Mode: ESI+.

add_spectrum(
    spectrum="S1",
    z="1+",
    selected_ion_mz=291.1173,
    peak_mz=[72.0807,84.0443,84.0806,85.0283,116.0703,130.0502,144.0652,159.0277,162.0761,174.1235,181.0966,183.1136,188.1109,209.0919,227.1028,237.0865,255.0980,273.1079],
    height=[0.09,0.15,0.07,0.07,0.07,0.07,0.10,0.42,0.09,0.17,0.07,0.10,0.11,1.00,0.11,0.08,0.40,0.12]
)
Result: Neutral losses: H2O to 273.1079. Small ions: 162.0761 C6H12NO4+, 144.0652 C6H10NO3+, 130.0502 C5H8NO3+, 116.0703 C5H10NO2+, 85.0283 C4H5O2+, 84.0806 C5H10N+, 84.0443 C4H6NO+, 72.0807 C4H10N+. RT 6.6 min.

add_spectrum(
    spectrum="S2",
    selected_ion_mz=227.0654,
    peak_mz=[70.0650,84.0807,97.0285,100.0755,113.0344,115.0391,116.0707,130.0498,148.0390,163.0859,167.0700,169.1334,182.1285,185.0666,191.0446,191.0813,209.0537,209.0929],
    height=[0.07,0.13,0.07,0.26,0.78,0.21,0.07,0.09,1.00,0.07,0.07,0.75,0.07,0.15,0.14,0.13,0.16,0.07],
    label=["C4H8N+","","C5H5O2+","","C4H5N2O2+","","","C5H8NO3+","C8H6NO2+","","","","","","C9H7N2O3+","","",""]
)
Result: Best ion formula, uncertain: C9H11N2O5+. RT 6.7 min.

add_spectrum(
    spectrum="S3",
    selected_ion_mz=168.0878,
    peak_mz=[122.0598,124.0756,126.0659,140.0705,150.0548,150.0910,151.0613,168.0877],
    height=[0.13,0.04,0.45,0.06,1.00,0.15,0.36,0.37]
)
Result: Best ion formula, uncertain: C6H10N5O+. This spectrum alone may not be enough to confirm it. RT 6.7 min.

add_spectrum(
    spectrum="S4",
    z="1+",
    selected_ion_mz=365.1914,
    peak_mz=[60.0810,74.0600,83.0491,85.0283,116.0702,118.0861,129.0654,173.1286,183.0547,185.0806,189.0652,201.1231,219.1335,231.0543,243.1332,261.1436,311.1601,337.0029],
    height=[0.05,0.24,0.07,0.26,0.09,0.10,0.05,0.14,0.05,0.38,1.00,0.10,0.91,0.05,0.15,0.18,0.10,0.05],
    label=["C3H10N+","C3H8NO+","C5H7O+","C4H5O2+","C5H10NO2+","C5H12NO2+","C5H9N2O2+","C8H17N2O2+","C11H7N2O+","C9H13O4+","C10H9N2O2+","C9H17N2O3+","C9H19N2O4+","","C11H19N2O4+","C11H21N2O5+","C15H23N2O5+",""]
)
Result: Best ion formula, uncertain: C15H29N2O8+. This scan alone may not settle the call. RT 6.7 min.

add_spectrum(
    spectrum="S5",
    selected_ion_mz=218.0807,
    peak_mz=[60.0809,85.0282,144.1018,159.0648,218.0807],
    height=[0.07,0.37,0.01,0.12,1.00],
    label=["","C4H5O2+","","","C12H12NO3+ (precursor)"]
)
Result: Best ion formula, uncertain: C12H12NO3+. RT 6.7 min.

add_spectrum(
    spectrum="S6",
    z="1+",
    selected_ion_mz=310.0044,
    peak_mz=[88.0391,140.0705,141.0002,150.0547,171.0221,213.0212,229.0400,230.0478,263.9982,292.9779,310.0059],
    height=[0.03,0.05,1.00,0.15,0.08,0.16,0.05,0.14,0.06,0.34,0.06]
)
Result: Tentative formulas, best first: C9H12NO7S2+ 0.51; C12H9ClN3O3S+ 0.32. If right, neutral C9H11NO7S2, [M+H]+. Under C9H12NO7S2+: assigned ions: 292.9779 C9H9O7S2+, 263.9982 C8H10NO5S2+, 230.0478 C9H12NO4S+, 213.0212 C9H9O4S+, 150.0547 C8H8NO2+, 141.0002 C6H5O2S+, 140.0705 C7H10NO2+. Neutral losses: NH3 to 292.9779, SO3 to 230.0478. RT 6.7 min.

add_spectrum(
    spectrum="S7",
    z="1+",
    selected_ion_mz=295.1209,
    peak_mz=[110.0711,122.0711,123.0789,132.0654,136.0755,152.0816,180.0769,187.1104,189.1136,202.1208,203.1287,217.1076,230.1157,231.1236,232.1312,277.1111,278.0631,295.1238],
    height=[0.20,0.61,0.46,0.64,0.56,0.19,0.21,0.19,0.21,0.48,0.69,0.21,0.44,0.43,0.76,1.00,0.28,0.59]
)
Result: Tentative formulas, best first: C13H19N4O2S+ 0.44. Neutral losses: H2O to 277.1111. Small ions: 152.0816 C7H10N3O+, 136.0755 C8H10NO+, 122.0711 C6H8N3+, 110.0711 C5H8N3+. RT 6.8 min.

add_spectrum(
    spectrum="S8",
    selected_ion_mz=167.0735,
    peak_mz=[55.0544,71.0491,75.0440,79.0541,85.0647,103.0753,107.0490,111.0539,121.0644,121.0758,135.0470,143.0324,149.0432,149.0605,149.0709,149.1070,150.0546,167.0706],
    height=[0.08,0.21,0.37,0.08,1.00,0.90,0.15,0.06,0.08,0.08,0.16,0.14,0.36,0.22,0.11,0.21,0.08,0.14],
    label=["C4H7+","C4H7O+","C3H7O2+","C6H7+","C5H9O+","C5H11O2+","","","","","C5H11O2S+","","","","","","",""]
)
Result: Best ion formula, uncertain: C6H15O3S+. RT 6.8 min.

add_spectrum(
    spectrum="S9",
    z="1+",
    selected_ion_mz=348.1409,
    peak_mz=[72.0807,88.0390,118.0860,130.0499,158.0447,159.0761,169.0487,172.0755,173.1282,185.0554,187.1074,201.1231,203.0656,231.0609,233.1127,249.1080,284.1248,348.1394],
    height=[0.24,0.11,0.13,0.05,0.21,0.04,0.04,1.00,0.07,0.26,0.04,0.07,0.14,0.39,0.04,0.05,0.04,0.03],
    label=["C4H10N+","C3H6NO2+","C5H12NO2+","C5H8NO3+","C6H8NO4+","C6H11N2O3+","C8H9O4+","C11H10NO+","C8H17N2O2+","C7H9N2O4+","","C9H17N2O3+","C7H11N2O5+","C8H11N2O6+","C9H17N2O5+","C9H17N2O6+","C12H18N3O5+","C13H22N3O8+ (precursor)"]
)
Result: Best ion formula, uncertain: C13H22N3O8+. This scan alone may not settle the call. RT 6.8 min.
Candidates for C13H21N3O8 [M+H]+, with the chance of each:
25% Asp-Asp-Val, CC(C)C(NC(=O)C(CC(=O)O)NC(=O)C(N)CC(=O)O)C(=O)O
75% other

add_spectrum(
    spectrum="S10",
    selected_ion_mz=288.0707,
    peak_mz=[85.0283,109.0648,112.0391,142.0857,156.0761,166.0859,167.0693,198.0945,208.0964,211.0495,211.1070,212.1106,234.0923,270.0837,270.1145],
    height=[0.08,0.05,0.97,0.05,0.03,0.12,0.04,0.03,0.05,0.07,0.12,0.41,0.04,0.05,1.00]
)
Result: Neutral losses: C6H8O6 to 112.0391. Small ions: 142.0857 C7H12NO2+, 112.0391 C5H6NO2+, 85.0283 C4H5O2+. RT 6.9 min.

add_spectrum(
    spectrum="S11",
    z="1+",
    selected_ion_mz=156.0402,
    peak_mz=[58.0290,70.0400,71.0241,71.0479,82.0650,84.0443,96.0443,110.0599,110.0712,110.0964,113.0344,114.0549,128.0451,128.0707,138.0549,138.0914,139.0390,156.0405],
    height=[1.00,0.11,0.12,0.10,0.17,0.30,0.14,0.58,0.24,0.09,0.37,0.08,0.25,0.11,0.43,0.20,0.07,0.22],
    label=["C2H4NO+","","C2H3N2O+","","","C4H6NO+","","","","","C4H5N2O2+","","C4H6N3O2+","","","","","C5H6N3O3+ (precursor)"]
)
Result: Likely formula C5H5N3O3 ([M+H]+, ion C5H6N3O3+). RT 6.9 min.

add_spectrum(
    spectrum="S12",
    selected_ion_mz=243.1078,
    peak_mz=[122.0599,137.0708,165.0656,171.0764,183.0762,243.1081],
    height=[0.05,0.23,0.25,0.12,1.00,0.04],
    label=["C7H8NO+","C7H9N2O+","C8H9N2O2+","C7H11N2O3+","C8H11N2O3+","C9H15N4O4+ (precursor)"]
)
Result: Best ion formula, uncertain: C9H15N4O4+. RT 6.9 min.

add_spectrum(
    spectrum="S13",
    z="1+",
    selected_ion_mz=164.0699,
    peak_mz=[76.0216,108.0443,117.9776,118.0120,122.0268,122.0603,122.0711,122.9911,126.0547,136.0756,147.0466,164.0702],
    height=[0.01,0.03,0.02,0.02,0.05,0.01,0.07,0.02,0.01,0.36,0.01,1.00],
    label=["","C6H6NO+","","","","","","","","C8H10NO+","","C9H10NO2+ (precursor)"]
)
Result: Likely formula C9H9NO2 ([M+H]+, ion C9H10NO2+). RT 6.9 min.
Candidates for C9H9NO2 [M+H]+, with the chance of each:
13% 5-oxo-2,3-dihydro-1H-indolizine-7-carbaldehyde, O=Cc1cc2n(c(=O)c1)CCC2
6% 6-acetyl-5-methylpyridine-3-carbaldehyde, CC(=O)c1ncc(C=O)cc1C
5% 3,4-dihydro-2H-pyrano[3,2-c]pyridine-8-carbaldehyde, O=Cc1cncc2c1OCCC2
76% other

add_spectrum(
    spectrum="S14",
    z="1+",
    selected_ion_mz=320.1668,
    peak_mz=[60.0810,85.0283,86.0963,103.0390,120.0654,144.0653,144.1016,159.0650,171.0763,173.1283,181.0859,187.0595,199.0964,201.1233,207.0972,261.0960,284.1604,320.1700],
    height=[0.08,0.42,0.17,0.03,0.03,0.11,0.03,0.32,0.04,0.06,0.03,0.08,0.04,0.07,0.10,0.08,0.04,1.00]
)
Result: Small ions: 144.1016 C7H14NO2+, 120.0654 C4H10NO3+, 103.0390 C4H7O3+, 86.0963 C5H12N+, 85.0283 C4H5O2+, 60.0810 C3H10N+. RT 6.9 min.

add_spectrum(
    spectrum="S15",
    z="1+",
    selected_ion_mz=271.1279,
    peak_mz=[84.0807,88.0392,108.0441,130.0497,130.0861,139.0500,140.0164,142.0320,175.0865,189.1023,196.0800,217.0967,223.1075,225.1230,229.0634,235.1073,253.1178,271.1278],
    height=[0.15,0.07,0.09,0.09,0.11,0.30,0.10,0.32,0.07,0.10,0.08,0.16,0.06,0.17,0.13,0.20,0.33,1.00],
    label=["C5H10N+","C3H6NO2+","C6H6NO+","C5H8NO3+","C6H12NO2+","C6H7N2O2+","","","C10H11N2O+","C11H13N2O+","","C12H13N2O2+","C11H15N2O3+","C11H17N2O3+","","C12H15N2O3+","C12H17N2O4+","C12H19N2O5+ (precursor)"]
)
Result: Best ion formula, uncertain: C12H19N2O5+. RT 6.9 min.

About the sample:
Organism: Homo sapiens
Sample: material: urine; method: LC-MS/MS positive, data-dependent MS2 setting IE2; treatment: smokers
Dataset: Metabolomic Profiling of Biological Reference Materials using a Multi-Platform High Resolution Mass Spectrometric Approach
